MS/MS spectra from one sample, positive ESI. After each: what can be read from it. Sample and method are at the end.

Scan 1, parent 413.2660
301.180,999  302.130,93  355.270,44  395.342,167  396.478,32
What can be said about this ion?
Best ion formula, uncertain: C24H38NaO4+. Estimated probability 0.59. RT = 5045 s.
Peaks:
- 301.180 C19H25O3+

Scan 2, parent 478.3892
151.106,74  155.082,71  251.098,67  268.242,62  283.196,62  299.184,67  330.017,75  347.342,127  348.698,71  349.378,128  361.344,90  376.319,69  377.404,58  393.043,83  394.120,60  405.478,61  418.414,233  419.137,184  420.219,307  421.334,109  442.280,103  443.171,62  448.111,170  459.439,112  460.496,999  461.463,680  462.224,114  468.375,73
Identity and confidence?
Best ion formula, uncertain: C29H52NO4+. This scan alone may not settle the call. Some main peaks are unassigned, so the spectrum may be mixed. RT = 5046 s

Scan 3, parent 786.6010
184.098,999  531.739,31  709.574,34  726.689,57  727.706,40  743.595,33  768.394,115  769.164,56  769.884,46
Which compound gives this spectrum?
Best ion formula, uncertain: C44H85NO8P+. RT = 5050 s

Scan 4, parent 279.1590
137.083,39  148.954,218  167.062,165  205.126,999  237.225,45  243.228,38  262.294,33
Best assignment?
Composition C16H23O4+; not identified further. This scan alone may not settle the call. Some main peaks are unassigned, so the spectrum may be mixed. RT = 5055 s

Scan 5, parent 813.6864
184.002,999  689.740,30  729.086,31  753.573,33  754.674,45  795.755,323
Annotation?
Best ion formula, uncertain: C47H94N2O6P+. This scan alone may not settle the call. RT = 5056 s

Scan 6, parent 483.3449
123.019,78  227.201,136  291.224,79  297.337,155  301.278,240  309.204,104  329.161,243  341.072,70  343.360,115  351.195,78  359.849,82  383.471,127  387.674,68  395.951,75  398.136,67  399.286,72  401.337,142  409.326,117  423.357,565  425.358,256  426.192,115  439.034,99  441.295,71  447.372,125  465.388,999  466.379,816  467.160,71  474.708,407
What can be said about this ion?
Best ion formula, uncertain: C29H48NaO4+. This ion alone may not settle the call. RT = 5059 s

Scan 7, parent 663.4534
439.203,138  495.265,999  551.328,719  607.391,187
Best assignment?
Likely Tris(2,4-di-tert-butylphenyl)phosphate, CC(C)(C)c1ccc(OP(=O)(Oc2ccc(C(C)(C)C)cc2C(C)(C)C)Oc2ccc(C(C)(C)C)cc2C(C)(C)C)c(C(C)(C)C)c1 (C42H63O4P, [M+H]+). Class: Organic phosphoric acids and derivatives. Estimated probability 0.80. RT = 5062 s.
Chance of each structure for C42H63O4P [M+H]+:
- Tris(2,4-di-tert-butylphenyl)phosphate, CC(C)(C)c1ccc(OP(=O)(Oc2ccc(C(C)(C)C)cc2C(C)(C)C)Oc2ccc(C(C)(C)C)cc2C(C)(C)C)c(C(C)(C)C)c1 0.80
- tris(3,5-ditert-butylphenyl) phosphate, CC(C)(C)c1cc(OP(=O)(Oc2cc(C(C)(C)C)cc(C(C)(C)C)c2)Oc2cc(C(C)(C)C)cc(C(C)(C)C)c2)cc(C(C)(C)C)c1 0.04
- something else 0.16
Peaks:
- 439.203 C26H32O4P+
- 495.265 C30H40O4P+
- 551.328 C34H48O4P+
- 607.391 C38H56O4P+ loss of C4H8

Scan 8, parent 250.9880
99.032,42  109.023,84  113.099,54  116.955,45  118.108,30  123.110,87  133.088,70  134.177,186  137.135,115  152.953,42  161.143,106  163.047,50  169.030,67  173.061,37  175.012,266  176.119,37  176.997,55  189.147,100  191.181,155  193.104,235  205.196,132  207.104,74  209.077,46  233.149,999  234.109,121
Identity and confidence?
Likely inorganic or metal-containing ion. This scan alone may not settle the call. Estimated probability 0.78. RT = 5065 s

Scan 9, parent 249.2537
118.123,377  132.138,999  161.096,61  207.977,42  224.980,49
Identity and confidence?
By mass alone: 132.138 C7H18NO+, 118.123 C6H16NO+. Formula: undetermined. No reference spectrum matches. RT = 5078 s

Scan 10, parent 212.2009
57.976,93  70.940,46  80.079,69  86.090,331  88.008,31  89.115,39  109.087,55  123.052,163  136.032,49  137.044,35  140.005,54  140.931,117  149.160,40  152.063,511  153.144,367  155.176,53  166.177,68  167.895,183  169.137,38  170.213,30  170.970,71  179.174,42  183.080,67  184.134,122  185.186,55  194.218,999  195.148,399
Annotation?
Best ion formula, uncertain: C13H26NO+. Some main peaks are unassigned, so the spectrum may be mixed. RT = 5081 s

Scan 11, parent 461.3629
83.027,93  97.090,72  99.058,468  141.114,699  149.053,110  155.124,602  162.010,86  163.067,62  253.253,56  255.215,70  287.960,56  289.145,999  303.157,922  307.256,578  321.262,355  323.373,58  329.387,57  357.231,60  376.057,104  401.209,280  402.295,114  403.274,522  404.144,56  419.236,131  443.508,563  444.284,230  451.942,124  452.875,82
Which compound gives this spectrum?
Composition C29H49O4+; not identified further. This scan alone may not settle the call. Some main peaks are unassigned, so the spectrum may be mixed. RT = 5082 s

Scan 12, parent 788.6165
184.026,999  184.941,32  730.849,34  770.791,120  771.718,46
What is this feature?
Best ion formula, uncertain: C44H87NO8P+. This scan alone may not settle the call. Some main peaks are unassigned, so the spectrum may be mixed. RT = 5083 s

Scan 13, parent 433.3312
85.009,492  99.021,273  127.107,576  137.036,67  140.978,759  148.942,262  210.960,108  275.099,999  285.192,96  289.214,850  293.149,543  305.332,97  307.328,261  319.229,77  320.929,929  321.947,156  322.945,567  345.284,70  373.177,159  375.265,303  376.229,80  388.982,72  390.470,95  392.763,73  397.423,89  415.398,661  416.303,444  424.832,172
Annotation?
Best ion formula, uncertain: C27H45O4+. This scan alone may not settle the call. Some main peaks are unassigned, so the spectrum may be mixed. RT = 5085 s

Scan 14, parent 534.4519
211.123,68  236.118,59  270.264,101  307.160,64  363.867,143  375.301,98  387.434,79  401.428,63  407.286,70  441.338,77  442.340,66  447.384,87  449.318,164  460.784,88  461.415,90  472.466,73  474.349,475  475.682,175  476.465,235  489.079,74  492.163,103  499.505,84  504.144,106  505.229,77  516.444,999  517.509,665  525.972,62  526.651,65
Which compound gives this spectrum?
Best ion formula, uncertain: C33H60NO4+. RT = 5091 s

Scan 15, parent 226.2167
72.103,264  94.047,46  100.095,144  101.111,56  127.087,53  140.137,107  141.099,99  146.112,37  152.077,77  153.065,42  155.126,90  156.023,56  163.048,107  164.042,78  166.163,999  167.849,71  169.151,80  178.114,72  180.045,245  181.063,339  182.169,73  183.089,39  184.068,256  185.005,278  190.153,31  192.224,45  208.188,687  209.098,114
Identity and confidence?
Best ion formula, uncertain: C14H28NO+. This ion alone may not settle the call. Some main peaks are unassigned, so the spectrum may be mixed. RT = 5092 s

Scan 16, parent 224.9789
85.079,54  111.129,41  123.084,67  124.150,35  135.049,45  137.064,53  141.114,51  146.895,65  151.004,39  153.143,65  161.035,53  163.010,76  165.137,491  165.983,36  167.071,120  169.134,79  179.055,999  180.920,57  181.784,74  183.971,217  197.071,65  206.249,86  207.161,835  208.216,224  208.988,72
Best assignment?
Formula: undetermined. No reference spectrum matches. RT = 5095 s

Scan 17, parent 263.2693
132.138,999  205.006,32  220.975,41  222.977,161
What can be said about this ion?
Best ion formula, uncertain: C14H35N2O2+. Estimated probability 0.81. RT = 5100 s.
Peaks:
- 132.138 C7H18NO+

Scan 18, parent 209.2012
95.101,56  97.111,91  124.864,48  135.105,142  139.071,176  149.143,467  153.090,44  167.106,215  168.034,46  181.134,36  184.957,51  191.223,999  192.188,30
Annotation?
Composition C13H25N2+; not identified further. This scan alone may not settle the call. Some main peaks are unassigned, so the spectrum may be mixed. RT = 5103 s

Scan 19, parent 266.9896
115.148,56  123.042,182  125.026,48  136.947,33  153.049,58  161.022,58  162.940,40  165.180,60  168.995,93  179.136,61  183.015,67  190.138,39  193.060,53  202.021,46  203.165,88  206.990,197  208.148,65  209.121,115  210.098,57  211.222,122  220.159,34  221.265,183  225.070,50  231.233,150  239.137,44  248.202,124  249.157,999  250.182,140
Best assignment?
Likely inorganic or metal-containing ion. This scan alone may not settle the call. Estimated probability 0.78. RT = 5106 s

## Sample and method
Organism: Homo sapiens
Mass spectrometer: LTQ Orbitrap Velos
Sample metadata: treatment: mock infection (no virus); material: primary lung fibroblasts; time: 48 h; method: lipidomics LC-MS/MS, positive mode, HSS T3, LTQ Orbitrap Velos
Data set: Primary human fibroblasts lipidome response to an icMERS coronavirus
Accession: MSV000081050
